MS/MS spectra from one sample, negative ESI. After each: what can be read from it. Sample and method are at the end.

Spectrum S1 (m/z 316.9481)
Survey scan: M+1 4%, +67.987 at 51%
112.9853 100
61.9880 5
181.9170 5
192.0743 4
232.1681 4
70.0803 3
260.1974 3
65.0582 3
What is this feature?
Likely inorganic or metal-containing ion. A better scan would help confirm this. Confidence 0.78. RT 7.6 min. CE 35.

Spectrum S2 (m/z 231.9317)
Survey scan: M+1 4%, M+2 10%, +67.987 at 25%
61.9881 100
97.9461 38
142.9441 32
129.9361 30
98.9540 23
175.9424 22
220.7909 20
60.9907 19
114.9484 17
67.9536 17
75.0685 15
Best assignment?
Likely inorganic or metal-containing ion. Confidence 0.80. RT 7.6 min. CE 35.

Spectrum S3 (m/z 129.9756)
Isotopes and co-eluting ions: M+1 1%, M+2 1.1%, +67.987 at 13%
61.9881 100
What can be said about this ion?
Likely inorganic or metal-containing ion. A better scan would help confirm this. Confidence 0.78. RT 7.5 min. CE 35.

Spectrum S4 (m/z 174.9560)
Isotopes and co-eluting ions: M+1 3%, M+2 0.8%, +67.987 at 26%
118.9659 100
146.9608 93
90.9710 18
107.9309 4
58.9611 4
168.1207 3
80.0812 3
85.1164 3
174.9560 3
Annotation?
Reads as calcium adduct ion (CaC3H3O6-). Confidence 0.89. RT 7.5 min. CE 35.

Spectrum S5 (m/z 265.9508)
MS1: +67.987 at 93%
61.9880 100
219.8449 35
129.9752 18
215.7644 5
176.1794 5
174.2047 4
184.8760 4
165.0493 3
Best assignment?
Reads as salt cluster ion (C3H3NO9Na3-). Confidence 0.97. RT 7.5 min. CE 35.

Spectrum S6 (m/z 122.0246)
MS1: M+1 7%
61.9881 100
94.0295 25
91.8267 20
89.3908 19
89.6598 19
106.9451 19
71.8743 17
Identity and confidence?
Ion formula probably C6H4NO2-. A better scan would help confirm this. Some main peaks are unassigned, so the spectrum may be mixed. RT 7.5 min. CE 35.

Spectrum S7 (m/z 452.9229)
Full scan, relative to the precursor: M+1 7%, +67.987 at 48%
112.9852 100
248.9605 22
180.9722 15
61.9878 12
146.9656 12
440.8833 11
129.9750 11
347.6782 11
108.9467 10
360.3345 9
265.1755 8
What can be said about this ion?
Likely inorganic or metal-containing ion. Confidence 0.80. RT 7.6 min. CE 35.

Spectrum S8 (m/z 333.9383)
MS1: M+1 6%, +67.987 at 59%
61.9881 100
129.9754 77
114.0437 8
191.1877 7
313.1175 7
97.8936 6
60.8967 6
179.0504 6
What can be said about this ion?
Reads as salt cluster ion (C4NO7F6Na2-). A better scan would help confirm this. Confidence 0.95. RT 7.6 min. CE 35.

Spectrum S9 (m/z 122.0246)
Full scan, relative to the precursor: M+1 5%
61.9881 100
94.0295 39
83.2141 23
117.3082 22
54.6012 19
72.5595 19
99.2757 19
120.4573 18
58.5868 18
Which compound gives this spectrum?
Ion formula probably C6H4NO2-. Some main peaks are unassigned, so the spectrum may be mixed. RT 7.6 min. CE 35.

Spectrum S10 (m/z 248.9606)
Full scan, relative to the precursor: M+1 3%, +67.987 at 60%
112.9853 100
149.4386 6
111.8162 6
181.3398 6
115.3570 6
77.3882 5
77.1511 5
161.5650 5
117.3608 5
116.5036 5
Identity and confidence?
Likely inorganic or metal-containing ion. A better scan would help confirm this. Confidence 0.78. RT 7.6 min. CE 35.

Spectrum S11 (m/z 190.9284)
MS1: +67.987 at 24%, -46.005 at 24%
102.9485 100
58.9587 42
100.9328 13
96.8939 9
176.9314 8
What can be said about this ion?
Likely inorganic or metal-containing ion. A better scan would help confirm this. Confidence 0.78. RT 7.5 min. CE 35.

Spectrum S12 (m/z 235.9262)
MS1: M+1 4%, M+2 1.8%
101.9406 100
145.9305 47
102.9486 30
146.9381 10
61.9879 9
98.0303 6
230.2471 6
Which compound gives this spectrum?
Likely inorganic or metal-containing ion. Confidence 0.80. RT 7.6 min. CE 35.

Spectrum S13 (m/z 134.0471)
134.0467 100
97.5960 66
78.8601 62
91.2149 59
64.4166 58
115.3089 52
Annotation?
Ion formula probably C5H4N5-. A better scan would help confirm this. Some main peaks are unassigned, so the spectrum may be mixed. RT 7.6 min. CE 35.

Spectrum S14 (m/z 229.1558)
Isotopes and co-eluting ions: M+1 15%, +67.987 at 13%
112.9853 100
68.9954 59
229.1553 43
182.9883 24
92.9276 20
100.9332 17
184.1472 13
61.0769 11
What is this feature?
Composition C11H21N2O3-; not identified further. Possibly formed in the source. Some main peaks are unassigned, so the spectrum may be mixed. RT 7.7 min. CE 35.

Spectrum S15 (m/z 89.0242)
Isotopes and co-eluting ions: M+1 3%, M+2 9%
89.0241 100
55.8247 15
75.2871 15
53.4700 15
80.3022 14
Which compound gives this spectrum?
Ion formula probably C3H5O3-. Possibly formed in the source. RT 7.6 min. CE 35.

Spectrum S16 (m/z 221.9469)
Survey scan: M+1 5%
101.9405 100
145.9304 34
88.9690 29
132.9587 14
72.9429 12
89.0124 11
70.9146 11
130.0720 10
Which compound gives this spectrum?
Likely inorganic or metal-containing ion. Confidence 0.80. RT 7.5 min. CE 35.

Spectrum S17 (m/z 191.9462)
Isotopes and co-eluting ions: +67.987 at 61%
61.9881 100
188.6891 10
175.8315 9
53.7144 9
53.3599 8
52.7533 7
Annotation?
Likely inorganic or metal-containing ion. A better scan would help confirm this. Confidence 0.78. RT 7.6 min. CE 35.

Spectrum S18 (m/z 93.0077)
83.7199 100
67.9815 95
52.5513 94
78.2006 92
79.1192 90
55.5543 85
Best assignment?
Likely inorganic or metal-containing ion. A better scan would help confirm this. Confidence 0.78. RT 7.5 min. CE 35.

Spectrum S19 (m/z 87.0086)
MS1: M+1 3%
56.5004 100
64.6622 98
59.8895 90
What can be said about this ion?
Composition C3H3O3-; not identified further. Possibly formed in the source. Some main peaks are unassigned, so the spectrum may be mixed. RT 7.6 min. CE 35.

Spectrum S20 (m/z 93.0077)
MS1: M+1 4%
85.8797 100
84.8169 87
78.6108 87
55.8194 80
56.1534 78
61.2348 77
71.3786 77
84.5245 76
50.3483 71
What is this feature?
Likely inorganic or metal-containing ion. A better scan would help confirm this. Confidence 0.78. RT 7.4 min. CE 35.

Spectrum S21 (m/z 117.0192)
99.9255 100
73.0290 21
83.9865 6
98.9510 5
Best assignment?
Likely inorganic or metal-containing ion. Confidence 0.65. The spectrum may be mixed. RT 7.5 min. CE 35.

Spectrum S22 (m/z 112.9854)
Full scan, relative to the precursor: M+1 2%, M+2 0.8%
68.9955 100 CF3- (loss of CO2)
112.9852 3 C2F3O2- precursor
84.9903 2
89.2131 1
53.4230 1
67.4543 1
Best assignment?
[M-H]- of C2HF3O2, probably Trifluoroacetic acid, O=C(O)C(F)(F)F. Class: Carboxylic acids and derivatives. Confidence 0.81. RT 7.6 min. CE 35.
Candidates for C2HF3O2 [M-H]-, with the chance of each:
  Trifluoroacetic acid, O=C(O)C(F)(F)F: 0.81
  something else: 0.19

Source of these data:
Organism: Vibrio cholerae
MS platform: Thermo Fusion Orbitrap
Run details: material: bacterial cells; method: rp neg; strain: N16961 background; sample source: Bacterial origin; factor: mutanat
Data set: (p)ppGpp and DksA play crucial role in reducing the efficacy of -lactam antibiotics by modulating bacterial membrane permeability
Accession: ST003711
